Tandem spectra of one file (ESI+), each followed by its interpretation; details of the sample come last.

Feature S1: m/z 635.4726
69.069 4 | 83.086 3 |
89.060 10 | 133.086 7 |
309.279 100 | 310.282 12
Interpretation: Tentatively CCCCCCCCC=CCCCCCCCC(=O)OCCOCCOCCOCCOCCOCCOCCOCCO or a related isomer (C34H66O10, [M+H]+). Eluted at 8.5 min.
Peak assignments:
- 309.279 = C20H37O2+
Possible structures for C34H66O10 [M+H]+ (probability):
- CCCCCCCCC=CCCCCCCCC(=O)OCCOCCOCCOCCOCCOCCOCCOCCO 66%
- not listed 34%

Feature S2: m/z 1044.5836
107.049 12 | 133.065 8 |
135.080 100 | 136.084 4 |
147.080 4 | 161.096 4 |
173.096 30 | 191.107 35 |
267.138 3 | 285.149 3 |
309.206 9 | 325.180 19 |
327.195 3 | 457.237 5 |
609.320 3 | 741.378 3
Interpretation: Likely formula C63H78O12 ([M+NH4]+, ion C63H82NO12+). Eluted at 8.5 min.
Peak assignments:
- 457.237 = C30H33O4+
- 325.180 = C21H25O3+
- 309.206 = C18H29O4+
- 191.107 = C12H15O2+
- 173.096 = C12H13O+
- 147.080 = C10H11O+
- 135.080 = C9H11O+
- 133.065 = C9H9O+
- 107.049 = C7H7O+

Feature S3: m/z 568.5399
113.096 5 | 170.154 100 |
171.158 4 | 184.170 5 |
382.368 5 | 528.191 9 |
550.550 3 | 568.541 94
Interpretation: Tentative formulas, best first: C34H70N3O3+ (score 0.30, explains 63%). Low-mass fragments fit 170.154 C10H20NO+. Eluted at 8.5 min.

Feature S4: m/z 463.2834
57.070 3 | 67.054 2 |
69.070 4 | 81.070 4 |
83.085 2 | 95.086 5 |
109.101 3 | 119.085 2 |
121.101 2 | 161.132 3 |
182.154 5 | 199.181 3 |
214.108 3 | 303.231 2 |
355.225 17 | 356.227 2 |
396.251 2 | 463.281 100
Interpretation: Likely formula C28H40O4 ([M+Na]+, ion C28H40NaO4+). A better scan would help confirm this. Eluted at 8.5 min.
Peak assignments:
- 463.281 = C28H40NaO4+ (precursor)
- 355.225 = C21H32NaO3+
- 303.231 = C20H31O2+
- 161.132 = C12H17+
- 119.085 = C9H11+
- 109.101 = C8H13+
- 95.086 = C7H11+
- 83.085 = C6H11+
- 81.070 = C6H9+
- 69.070 = C5H9+
- 67.054 = C5H7+
- 57.070 = C4H9+
Possible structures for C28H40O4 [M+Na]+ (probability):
- Jiangxienone, CC(C)C(C)C=CC(C)C1CCC2C(=CC(=O)OC3(C)CCC=CC3=O)C(=O)CCC21C 25%
- CCCCCC=CCC1OC1C=CC(CC=CCCCC(=O)OC)OCc1ccccc1 5%
- C=CC1(C)CC(O)C2(C)C(C)CCC3(CCC(=O)C32)C(C)C1OCOCc1ccccc1 3%
- not listed 67%

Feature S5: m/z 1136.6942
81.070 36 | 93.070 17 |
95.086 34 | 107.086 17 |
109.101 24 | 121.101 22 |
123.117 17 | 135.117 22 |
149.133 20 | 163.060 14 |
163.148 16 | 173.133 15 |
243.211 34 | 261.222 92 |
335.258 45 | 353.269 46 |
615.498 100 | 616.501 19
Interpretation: Low-mass fragments fit 173.133 C13H17+, 163.148 C12H19+, 163.060 C6H11O5+, 149.133 C11H17+, 135.117 C10H15+, 123.117 C9H15+, 109.101 C8H13+, 107.086 C8H11+, 95.086 C7H11+, 93.070 C7H9+, 81.070 C6H9+. Eluted at 8.6 min.

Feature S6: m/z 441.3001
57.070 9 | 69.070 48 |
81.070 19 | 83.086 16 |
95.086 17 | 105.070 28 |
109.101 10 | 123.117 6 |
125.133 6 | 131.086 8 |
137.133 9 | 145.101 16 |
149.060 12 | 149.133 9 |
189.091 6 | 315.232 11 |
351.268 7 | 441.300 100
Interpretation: The ion is C28H41O4+. A better scan would help confirm this. Eluted at 8.5 min.
Peak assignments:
- 441.300 = C28H41O4+ (precursor)
- 351.268 = C25H35O+ (C3H6O3 lost)
- 315.232 = C21H31O2+
- 189.091 = C12H13O2+
- 149.133 = C11H17+
- 149.060 = C9H9O2+
- 145.101 = C11H13+
- 137.133 = C10H17+
- 131.086 = C10H11+
- 125.133 = C9H17+
- 123.117 = C9H15+
- 109.101 = C8H13+
- 105.070 = C8H9+
- 95.086 = C7H11+
- 83.086 = C6H11+
- 81.070 = C6H9+
- 69.070 = C5H9+
- 57.070 = C4H9+

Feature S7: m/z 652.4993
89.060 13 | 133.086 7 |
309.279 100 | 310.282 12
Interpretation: Tentatively CCCCCCCCC=CCCCCCCCC(=O)OCCOCCOCCOCCOCCOCCOCCOCCO or a related isomer (C34H66O10, [M+NH4]+). Eluted at 8.5 min.
Peak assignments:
- 309.279 = C20H37O2+
Possible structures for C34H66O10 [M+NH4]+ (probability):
- CCCCCCCCC=CCCCCCCCC(=O)OCCOCCOCCOCCOCCOCCOCCOCCO 59%
- not listed 41%

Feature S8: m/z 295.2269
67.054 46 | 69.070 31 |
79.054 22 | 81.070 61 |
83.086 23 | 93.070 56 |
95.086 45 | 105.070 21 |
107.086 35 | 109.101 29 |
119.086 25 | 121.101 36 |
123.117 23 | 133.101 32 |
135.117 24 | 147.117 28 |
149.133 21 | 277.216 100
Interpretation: A weak lead: FA 18:3;O, C18H30O3, [M+H]+. Eluted at 8.6 min.
Peak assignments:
- 277.216 = C18H29O2+ (H2O lost)
- 149.133 = C11H17+
- 147.117 = C11H15+
- 135.117 = C10H15+
- 133.101 = C10H13+
- 123.117 = C9H15+
- 119.086 = C9H11+
- 109.101 = C8H13+
- 107.086 = C8H11+
- 105.070 = C8H9+
- 95.086 = C7H11+
- 93.070 = C7H9+
- 83.086 = C6H11+
- 81.070 = C6H9+
- 79.054 = C6H7+
- 69.070 = C5H9+
- 67.054 = C5H7+

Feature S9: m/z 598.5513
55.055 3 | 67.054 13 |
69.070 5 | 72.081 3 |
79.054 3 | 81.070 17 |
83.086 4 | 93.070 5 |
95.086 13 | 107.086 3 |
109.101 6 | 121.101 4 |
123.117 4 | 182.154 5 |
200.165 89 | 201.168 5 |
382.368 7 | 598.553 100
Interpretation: Low-mass fragments fit 109.101 C8H13+, 95.086 C7H11+, 93.070 C7H9+, 81.070 C6H9+, 69.070 C5H9+, 67.054 C5H7+. Eluted at 8.5 min.

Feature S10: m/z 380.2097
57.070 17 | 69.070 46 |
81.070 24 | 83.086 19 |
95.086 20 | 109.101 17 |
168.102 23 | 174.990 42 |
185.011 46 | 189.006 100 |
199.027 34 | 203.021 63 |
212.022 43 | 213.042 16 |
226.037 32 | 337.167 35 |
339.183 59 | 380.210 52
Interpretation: Low-mass fragments fit 109.101 C8H13+, 95.086 C7H11+, 83.086 C6H11+, 81.070 C6H9+, 69.070 C5H9+, 57.070 C4H9+. Eluted at 8.5 min.

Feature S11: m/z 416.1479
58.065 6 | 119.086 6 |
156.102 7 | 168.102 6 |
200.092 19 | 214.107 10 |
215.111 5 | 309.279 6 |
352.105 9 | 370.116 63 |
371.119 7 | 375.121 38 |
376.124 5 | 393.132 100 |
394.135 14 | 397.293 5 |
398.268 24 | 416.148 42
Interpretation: Low-mass fragments fit 156.102 C8H14NO2+, 119.086 C9H11+, 58.065 C3H8N+. Eluted at 8.6 min.

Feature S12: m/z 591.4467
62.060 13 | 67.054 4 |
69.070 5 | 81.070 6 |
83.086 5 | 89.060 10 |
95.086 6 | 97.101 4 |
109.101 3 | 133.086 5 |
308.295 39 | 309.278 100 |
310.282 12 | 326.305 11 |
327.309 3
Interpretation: Likely formula C32H62O9 ([M+H]+, ion C32H63O9+). Eluted at 8.5 min.

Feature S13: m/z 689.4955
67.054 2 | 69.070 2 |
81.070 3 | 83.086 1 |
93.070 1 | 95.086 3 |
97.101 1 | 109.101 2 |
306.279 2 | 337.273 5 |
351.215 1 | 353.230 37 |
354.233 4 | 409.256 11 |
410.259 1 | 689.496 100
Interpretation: Ion formula probably C39H70NaO8+. Another ion of the same compound would help confirm this. Eluted at 8.6 min.
Peak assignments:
- 689.496 = C39H70NaO8+ (precursor)
- 409.256 = C21H38NaO6+
- 353.230 = C18H34NaO5+
- 337.273 = C21H37O3+
- 109.101 = C8H13+
- 95.086 = C7H11+
- 81.070 = C6H9+
- 69.070 = C5H9+
- 67.054 = C5H7+

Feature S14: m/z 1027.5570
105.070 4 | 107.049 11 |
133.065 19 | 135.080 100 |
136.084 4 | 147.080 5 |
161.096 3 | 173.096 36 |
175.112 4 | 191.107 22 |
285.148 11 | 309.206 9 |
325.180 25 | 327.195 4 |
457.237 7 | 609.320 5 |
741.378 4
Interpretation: Ion formula probably C63H79O12+. Eluted at 8.6 min.
Peak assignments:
- 741.378 = C48H53O7+
- 609.320 = C39H45O6+
- 457.237 = C30H33O4+
- 325.180 = C21H25O3+
- 309.206 = C18H29O4+
- 285.148 = C18H21O3+
- 191.107 = C12H15O2+
- 173.096 = C12H13O+
- 147.080 = C10H11O+
- 135.080 = C9H11O+
- 133.065 = C9H9O+
- 107.049 = C7H7O+
- 105.070 = C8H9+

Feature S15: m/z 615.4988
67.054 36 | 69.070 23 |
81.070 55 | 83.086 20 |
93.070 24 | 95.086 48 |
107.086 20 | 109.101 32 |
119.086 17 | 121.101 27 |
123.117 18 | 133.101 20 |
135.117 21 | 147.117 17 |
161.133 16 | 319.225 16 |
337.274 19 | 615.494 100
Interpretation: Low-mass fragments fit 161.133 C12H17+, 147.117 C11H15+, 135.117 C10H15+, 133.101 C10H13+, 123.117 C9H15+, 119.086 C9H11+, 109.101 C8H13+, 107.086 C8H11+, 95.086 C7H11+, 93.070 C7H9+, 83.086 C6H11+, 81.070 C6H9+, 69.070 C5H9+, 67.054 C5H7+. Eluted at 8.5 min.

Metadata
Sample origin: Alternaria
Acquired on: Q Exactive
Method: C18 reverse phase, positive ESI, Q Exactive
Extract: ethyl acetate
Time: 3 weeks
Material: fungal culture extract
Data set: Chemical and Genetic Fungal Diversity
